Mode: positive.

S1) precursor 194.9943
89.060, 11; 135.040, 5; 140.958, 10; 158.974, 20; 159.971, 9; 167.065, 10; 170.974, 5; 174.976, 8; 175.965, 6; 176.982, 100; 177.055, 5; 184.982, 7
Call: Likely inorganic or metal-containing ion. RT = 4.5 min

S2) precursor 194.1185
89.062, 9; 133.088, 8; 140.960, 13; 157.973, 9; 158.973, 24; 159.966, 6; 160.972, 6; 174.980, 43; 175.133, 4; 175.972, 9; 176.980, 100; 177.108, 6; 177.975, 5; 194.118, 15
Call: Tentative composition C11H16NO2+. A better scan would help confirm this. Much of the strong signal is not assigned to this ion. RT = 4.2 min

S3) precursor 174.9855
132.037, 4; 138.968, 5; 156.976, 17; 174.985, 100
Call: Likely inorganic or metal-containing ion. A better scan would help confirm this. RT = 4.4 min

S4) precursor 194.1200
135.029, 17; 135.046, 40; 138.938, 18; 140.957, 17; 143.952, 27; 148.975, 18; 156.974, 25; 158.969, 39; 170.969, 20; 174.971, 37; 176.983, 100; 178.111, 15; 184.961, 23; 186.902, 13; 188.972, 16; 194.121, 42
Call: Tentative composition C11H16NO2+. A better scan would help confirm this. Much of the strong signal is not assigned to this ion. RT = 4.6 min

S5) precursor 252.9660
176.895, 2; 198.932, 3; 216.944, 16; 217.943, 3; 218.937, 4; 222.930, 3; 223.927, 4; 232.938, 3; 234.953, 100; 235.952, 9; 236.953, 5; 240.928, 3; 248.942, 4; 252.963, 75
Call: Likely inorganic or metal-containing ion. RT = 4.2 min

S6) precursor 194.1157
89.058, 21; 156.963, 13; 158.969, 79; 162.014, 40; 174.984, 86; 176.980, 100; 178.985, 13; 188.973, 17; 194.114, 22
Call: Tentative composition C11H16NO2+. A better scan would help confirm this. Much of the strong signal is not assigned to this ion. RT = 4.1 min

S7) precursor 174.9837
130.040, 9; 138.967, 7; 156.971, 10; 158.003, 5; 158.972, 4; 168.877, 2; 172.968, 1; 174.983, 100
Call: Likely inorganic or metal-containing ion. A better scan would help confirm this. RT = 4.6 min

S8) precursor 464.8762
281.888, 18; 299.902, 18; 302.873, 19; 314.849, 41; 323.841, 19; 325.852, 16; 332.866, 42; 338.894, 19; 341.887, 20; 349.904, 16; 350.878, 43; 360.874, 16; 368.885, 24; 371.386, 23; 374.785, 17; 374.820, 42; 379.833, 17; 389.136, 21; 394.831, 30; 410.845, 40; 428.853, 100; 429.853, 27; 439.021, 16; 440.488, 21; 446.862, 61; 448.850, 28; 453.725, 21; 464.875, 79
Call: Losses from the precursor: H2O to 446.862, 2 H2O to 428.853, 3 H2O to 410.845. RT = 4.0 min

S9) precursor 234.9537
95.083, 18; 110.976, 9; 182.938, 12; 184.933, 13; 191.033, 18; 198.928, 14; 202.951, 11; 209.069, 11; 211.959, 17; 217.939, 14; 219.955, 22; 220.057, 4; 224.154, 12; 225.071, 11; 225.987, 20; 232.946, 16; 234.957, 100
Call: Likely inorganic or metal-containing ion. A better scan would help confirm this. RT = 4.2 min

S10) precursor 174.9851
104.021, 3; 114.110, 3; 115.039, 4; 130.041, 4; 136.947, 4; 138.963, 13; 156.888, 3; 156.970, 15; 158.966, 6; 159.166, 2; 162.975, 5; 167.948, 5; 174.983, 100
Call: Likely inorganic or metal-containing ion. A better scan would help confirm this. RT = 4.0 min

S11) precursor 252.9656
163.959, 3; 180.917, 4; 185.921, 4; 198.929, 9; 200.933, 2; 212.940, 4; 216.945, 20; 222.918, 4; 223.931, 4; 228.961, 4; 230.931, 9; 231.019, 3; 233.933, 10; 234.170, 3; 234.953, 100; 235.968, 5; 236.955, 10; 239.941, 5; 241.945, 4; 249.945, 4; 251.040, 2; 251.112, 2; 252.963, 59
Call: Likely inorganic or metal-containing ion. RT = 4.9 min

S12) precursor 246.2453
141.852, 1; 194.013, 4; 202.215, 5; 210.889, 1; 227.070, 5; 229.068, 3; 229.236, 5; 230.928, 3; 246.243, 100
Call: Tentative composition C14H32NO2+. A better scan would help confirm this. RT = 4.0 min

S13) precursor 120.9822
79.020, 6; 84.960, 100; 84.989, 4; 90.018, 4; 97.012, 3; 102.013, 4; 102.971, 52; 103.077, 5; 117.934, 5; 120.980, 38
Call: Likely inorganic or metal-containing ion. A better scan would help confirm this. RT = 4.9 min

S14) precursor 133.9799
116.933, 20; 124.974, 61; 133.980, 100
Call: Likely inorganic or metal-containing ion. A better scan would help confirm this. RT = 4.5 min

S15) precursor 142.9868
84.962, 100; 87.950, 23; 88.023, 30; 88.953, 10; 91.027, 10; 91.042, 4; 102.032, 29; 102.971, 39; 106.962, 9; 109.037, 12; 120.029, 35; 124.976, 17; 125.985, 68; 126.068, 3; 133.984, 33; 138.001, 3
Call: Likely inorganic or metal-containing ion. RT = 4.9 min

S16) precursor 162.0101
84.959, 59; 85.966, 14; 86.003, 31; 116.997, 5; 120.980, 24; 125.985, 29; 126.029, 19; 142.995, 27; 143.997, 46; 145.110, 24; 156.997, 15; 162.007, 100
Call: Likely inorganic or metal-containing ion. A better scan would help confirm this. RT = 4.3 min

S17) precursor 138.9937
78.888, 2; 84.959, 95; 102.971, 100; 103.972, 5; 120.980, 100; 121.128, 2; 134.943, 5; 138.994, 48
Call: Probably not a sample metabolite as such: calcium adduct ion, CaCH7O5+. RT = 4.5 min

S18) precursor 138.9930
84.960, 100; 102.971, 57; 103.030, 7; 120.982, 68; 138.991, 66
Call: Probably not a sample metabolite as such: calcium adduct ion, CaCH7O5+. RT = 4.1 min

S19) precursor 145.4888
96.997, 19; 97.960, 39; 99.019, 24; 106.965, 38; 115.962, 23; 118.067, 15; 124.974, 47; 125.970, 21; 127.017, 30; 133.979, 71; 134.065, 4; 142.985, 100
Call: Likely inorganic or metal-containing ion. A better scan would help confirm this. RT = 4.2 min

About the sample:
Acquired on: maXis
Study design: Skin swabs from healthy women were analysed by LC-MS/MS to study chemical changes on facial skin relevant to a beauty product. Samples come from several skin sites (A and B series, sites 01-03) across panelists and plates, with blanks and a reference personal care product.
Method: C18 reverse phase, ESI positive, maXis
Run type: blank
Dataset: Shiseido skin samples
Tags: skin, beauty products
Repository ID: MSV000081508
